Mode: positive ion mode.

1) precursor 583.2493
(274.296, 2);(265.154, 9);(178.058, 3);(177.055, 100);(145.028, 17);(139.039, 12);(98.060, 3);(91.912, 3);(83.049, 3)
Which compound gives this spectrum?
Low-mass fragments fit 139.039 C7H7O3+. Ranked ion formulas (unconfirmed): C27H39N2O12+ (85% of fragment height). Observed at 2.2 min.

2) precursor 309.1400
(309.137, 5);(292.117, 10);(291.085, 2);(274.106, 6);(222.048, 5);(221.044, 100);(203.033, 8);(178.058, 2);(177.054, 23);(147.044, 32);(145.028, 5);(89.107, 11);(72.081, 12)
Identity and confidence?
Low-mass fragments fit 89.107 C4H13N2+, 72.081 C4H10N+. Observed at 2.2 min.

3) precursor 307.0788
(307.078, 100) C13H16NaO7+ (precursor);(290.139, 17);(257.044, 4);(231.065, 5) C13H11O4+ (H5NaO3 lost);(219.065, 13) C12H11O4+ (CH5NaO3 lost);(199.039, 15) C12H7O3+;(191.071, 10) C11H11O3+;(177.055, 60) C10H9O3+;(163.039, 16) C9H7O3+;(145.028, 17) C9H5O2+;(137.060, 20) C8H9O2+;(109.028, 4) C6H5O2+;(81.033, 11) C5H5O+;(72.081, 4)
What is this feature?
Best ion formula, uncertain: C13H16NaO7+. This ion alone may not settle the call. Observed at 2.2 min.

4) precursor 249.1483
(249.148, 100) C15H21O3+ (precursor);(231.138, 35) C15H19O2+ (H2O lost);(221.044, 81);(203.143, 24) C14H19O+ (CH2O2 lost);(203.035, 11);(185.132, 16) C14H17+ (CH2O2 + H2O lost);(163.039, 37) C9H7O3+ (C6H14 lost);(147.044, 83) C9H7O2+;(131.049, 12) C9H7O+;(129.070, 11) C10H9+;(105.070, 15) C8H9+;(95.085, 13) C7H11+;(91.054, 27) C7H7+;(79.054, 11) C6H7+
Identity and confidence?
Likely formula C15H20O3 ([M+H]+, ion C15H21O3+). Observed at 2.3 min.
Candidates for C15H20O3 [M+H]+, with the chance of each: CC1=C2C(=CC(C)(C)C2O)C(=O)C(C)(O)C12CC2 0.19 | telekin, C=C1C(=O)OC2CC3(C)CCCC(=C)C3(O)CC12 0.12 | Atractylenolide III, C=C1CCCC2(C)CC3(O)OC(=O)C(C)=C3CC12 0.07 | Ivalin, C=C1C(=O)OC2CC3(C)CC(O)CC(=C)C3CC12 0.06 | 1beta-Hydroxyalantolactone, C=C1C(=O)OC2CC3(C)C(=CC12)C(C)CCC3O 0.05 | none of these 0.51

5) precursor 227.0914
(227.090, 15) C11H15O5+ (precursor);(209.081, 22) C11H13O4+ (H2O lost);(181.086, 7) C10H13O3+ (CH2O2 lost);(181.049, 100) C9H9O4+ (C2H6O lost);(177.054, 9) C10H9O3+ (CH6O2 lost);(167.070, 35) C9H11O3+ (C2H4O2 lost);(156.073, 3);(155.070, 80) C8H11O3+ from *c1cc(OC)c(O)c(OC)c1;(153.054, 6) C8H9O3+ from *c1cc(OC)c(O)c(OC)c1;(149.059, 3);(140.047, 50) C7H8O3+•;(123.044, 8) C7H7O2+;(73.029, 37) C3H5O2+;(55.018, 3)
What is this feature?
[M+H]+ of C11H14O5, probably COc1cc(C(=O)CCO)cc(OC)c1O. Observed at 2.3 min.
Candidates for C11H14O5 [M+H]+, with the chance of each: COc1cc(C(=O)CCO)cc(OC)c1O 0.73 | none of these 0.27

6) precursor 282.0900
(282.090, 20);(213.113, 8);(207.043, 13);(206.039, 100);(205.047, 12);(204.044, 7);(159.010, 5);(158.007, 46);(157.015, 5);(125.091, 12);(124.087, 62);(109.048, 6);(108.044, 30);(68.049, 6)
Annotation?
Low-mass fragments fit 124.087 C6H10N3+, 108.044 C6H6NO+, 68.049 C4H6N+. Observed at 2.4 min.

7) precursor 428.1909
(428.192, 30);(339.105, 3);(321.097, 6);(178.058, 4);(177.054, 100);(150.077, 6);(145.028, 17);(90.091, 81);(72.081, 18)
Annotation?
Low-mass fragments fit 150.077 C6H8N5+, 90.091 C4H12NO+, 72.081 C4H10N+. Observed at 2.4 min.

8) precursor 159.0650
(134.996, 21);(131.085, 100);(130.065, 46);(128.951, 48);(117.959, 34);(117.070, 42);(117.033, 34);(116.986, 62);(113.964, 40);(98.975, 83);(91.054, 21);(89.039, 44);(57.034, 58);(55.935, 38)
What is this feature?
Best ion formula, uncertain: C7H11O4+. Observed at 2.5 min.

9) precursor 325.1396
(307.128, 24) C15H19N2O5+ (H2O lost);(307.080, 8);(192.084, 5);(191.081, 71) C10H11N2O2+ from *n1c(=O)c(=O)[nH]c2cc(C)c(C)cc21;(181.049, 5) C9H9O4+;(164.042, 7);(163.039, 100) C9H7O3+;(145.029, 7) C9H5O2+;(135.044, 6) C8H7O2+;(109.028, 6) C6H5O2+;(99.044, 7) C5H7O2+;(85.028, 3);(81.034, 22) C5H5O+;(69.034, 10) C4H5O+
Identity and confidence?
[M+H]+ of C15H20N2O6, probably Quinoxalinedione + 2Methyl +, Cc1cc2[nH]c(=O)c(=O)n(CC(O)C(O)C(O)CO)c2cc1C. Observed at 2.5 min.
Candidates for C15H20N2O6 [M+H]+, with the chance of each: Quinoxalinedione + 2Methyl +, Cc1cc2[nH]c(=O)c(=O)n(CC(O)C(O)C(O)CO)c2cc1C 0.76 | none of these 0.24

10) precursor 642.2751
(210.084, 6);(209.081, 100) C11H13O4+;(191.070, 2);(181.086, 26) C10H13O3+;(177.054, 28) C10H9O3+;(153.091, 12) C9H13O2+;(151.075, 2);(149.060, 34) C9H9O2+;(125.060, 6) C7H9O2+;(121.065, 10) C8H9O+;(106.041, 5);(93.033, 10) C6H5O+
What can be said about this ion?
Likely formula C30H40O14 ([M+NH4]+, ion C30H44NO14+). Observed at 2.5 min.

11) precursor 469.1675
(469.168, 100) C20H30NaO11+ (precursor);(439.156, 4) C19H28NaO10+ (CH2O lost);(438.149, 6) C19H27NaO10+•;(275.089, 3) C13H16NaO5+;(259.078, 8) C9H16NaO7+;(233.076, 3);(232.070, 37) C11H13NaO4+•;(217.047, 2) C10H10NaO4+;(203.052, 3) C6H12NaO6+;(201.037, 5) C6H10NaO6+;(185.042, 8) C6H10NaO5+;(113.021, 6) C3H6NaO3+;(95.010, 4) C3H4NaO2+;(83.010, 3) C2H4NaO2+
Which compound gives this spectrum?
[M+Na]+ of C20H30O11; a weak lead is COc1cc(C=CCO)cc(OC)c1OC(CO)COC1OC(CO)C(O)C(O)C1O or something close to it. Class: Organooxygen compounds. Observed at 2.5 min.
Candidates for C20H30O11 [M+Na]+, with the chance of each: COc1cc(C=CCO)cc(OC)c1OC(CO)COC1OC(CO)C(O)C(O)C1O 0.65 | none of these 0.35

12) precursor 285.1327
(253.085, 10);(211.096, 38) C11H15O4+ (C3H6O2 lost);(196.073, 87) C10H12O4+•;(193.086, 36) C11H13O3+ (C3H8O3 lost);(179.069, 9) C10H11O3+;(168.078, 100) C9H12O3+•;(161.060, 49);(153.055, 36) C8H9O3+;(151.075, 26) C9H11O2+;(149.059, 20) C9H9O2+;(133.064, 9) C9H9O+;(119.049, 23) C8H7O+;(105.070, 9) C8H9+;(91.054, 8) C7H7+
Annotation?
Likely formula C14H20O6 ([M+H]+, ion C14H21O6+). Observed at 2.5 min.

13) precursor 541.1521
(541.152, 100) C22H30NaO14+ (precursor);(379.100, 44) C16H20NaO9+;(361.089, 52) C16H18NaO8+;(333.345, 4);(323.218, 3);(217.056, 3);(203.053, 18) C6H12NaO6+;(177.055, 14) C10H9O3+;(119.131, 3);(93.868, 3);(71.061, 3);(60.024, 3);(51.917, 2)
What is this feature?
Likely Sibiricose A5, COc1cc(C=CC(=O)OC2C(O)C(CO)OC2(CO)OC2OC(CO)C(O)C(O)C2O)ccc1O or a close isomer (C22H30O14, [M+Na]+). Observed at 2.6 min.
Candidates for C22H30O14 [M+Na]+, with the chance of each: Sibiricose A5, COc1cc(C=CC(=O)OC2C(O)C(CO)OC2(CO)OC2OC(CO)C(O)C(O)C2O)ccc1O 0.07 | COc1cc(C=CC(=O)OCC2OC(CO)(OC3OC(CO)C(O)C(O)C3O)C(O)C2O)ccc1O 0.04 | none of these 0.89

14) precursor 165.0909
(165.091, 14) C10H13O2+ (precursor);(148.047, 7);(147.044, 100);(137.060, 28) C8H9O2+ (C2H4 lost);(133.065, 28) C9H9O+ (CH4O lost);(132.052, 8);(123.044, 3);(119.049, 26) C8H7O+ (C2H6O lost);(105.070, 23) C8H9+ (C2H4O2 lost);(104.058, 3);(103.054, 2);(95.049, 3);(91.054, 7) C7H7+ (C3H6O2 lost);(79.054, 2)
Best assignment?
Likely formula C10H12O2 ([M+H]+, ion C10H13O2+). Observed at 2.6 min.
Candidates, with the chance of each: Isoeugenol, CC=Cc1ccc(O)c(OC)c1 as [M+H]+ 0.13 | 2-methoxy-5-[(E)-prop-1-enyl]phenol, CC=Cc1ccc(OC)c(O)c1 as [M+H]+ 0.04 | 4-(1-hydroxypropyl)-2-methoxyphenol, CCC(O)c1ccc(O)c(OC)c1 as [M+H-H2O]+ 0.03 | none of these 0.80

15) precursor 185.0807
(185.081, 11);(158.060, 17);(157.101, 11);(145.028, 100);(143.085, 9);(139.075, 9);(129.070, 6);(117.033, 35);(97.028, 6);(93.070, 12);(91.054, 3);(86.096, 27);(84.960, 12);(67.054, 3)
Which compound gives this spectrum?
Low-mass fragments fit 97.028 C5H5O2+, 93.070 C7H9+. Observed at 2.6 min.

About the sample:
Source given for the study: C57BL/6N
MS platform: Q Exactive
Preparation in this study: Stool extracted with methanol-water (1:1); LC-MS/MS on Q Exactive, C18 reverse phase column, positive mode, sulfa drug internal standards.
Study design: Fecal metabolomics of male C57BL/6N mice in a sleep deprivation and social defeat stress study, sampled at four time points (surgery, pre-sleep deprivation, post-stress, necropsy). Mice received either MV or BBS treatment, and control groups include ad libitum sleep and home cage animals.
Latitude and longitude as deposited: 42.06 N, 87.67 W
Method: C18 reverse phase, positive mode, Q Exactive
Time: necropsy
Material: rodent bedding
Extract: methanol-water (1:1)
Study: ONR Primary - Stool
